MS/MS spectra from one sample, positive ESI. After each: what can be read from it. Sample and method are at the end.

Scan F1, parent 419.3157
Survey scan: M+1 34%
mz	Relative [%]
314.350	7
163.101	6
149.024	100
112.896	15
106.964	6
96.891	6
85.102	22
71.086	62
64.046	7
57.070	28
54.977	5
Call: Formula candidates: C26H43O4+ 0.78. The first would be C26H42O4 as [M+H]+. Assuming C26H43O4+: assigned ions: 149.024 C8H5O3+, 85.102 C6H13+, 71.086 C5H11+, 57.070 C4H9+. RT 14.7 min. CE 35.

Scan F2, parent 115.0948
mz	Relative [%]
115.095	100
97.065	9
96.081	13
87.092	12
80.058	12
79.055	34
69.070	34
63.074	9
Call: Tentatively Caprolactam, OC1=NCCCCC1 (C6H11NO, [M+H]+). What was isolated is the M+1 isotope of that ion. (p = 0.68) The spectrum may be mixed. RT 14.7 min. CE 35.

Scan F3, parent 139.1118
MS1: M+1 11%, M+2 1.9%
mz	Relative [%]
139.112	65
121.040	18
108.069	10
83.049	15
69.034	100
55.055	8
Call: Ion C9H15O+, likely [M+H]+ of C9H14O; structure open. (p = 0.83). RT 14.7 min. CE 35.
Fragment ions: m/z 55.055 C4H7+ (loss of C5H8O); m/z 69.034 C4H5O+ (loss of C5H10); m/z 83.049 C5H7O+ (loss of C4H8); m/z 139.112 C9H15O+ precursor
Chance of each structure for C9H14O [M+H]+: Isophorone, CC1=CC(=O)CC(C)(C)C1 (0.15); 2-pentylfuran, CCCCCc1ccco1 (0.05); nona-1,3-dien-1-one, CCCCCC=CC=C=O (0.04); Phorone, CC(C)=CC(=O)C=C(C)C (0.03); other (0.73)

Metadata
Species: Vibrio cholerae
Mass spectrometer: Thermo Fusion Orbitrap
Strain: N16961 background
Method: hilic pos
Material: bacterial cells
Sample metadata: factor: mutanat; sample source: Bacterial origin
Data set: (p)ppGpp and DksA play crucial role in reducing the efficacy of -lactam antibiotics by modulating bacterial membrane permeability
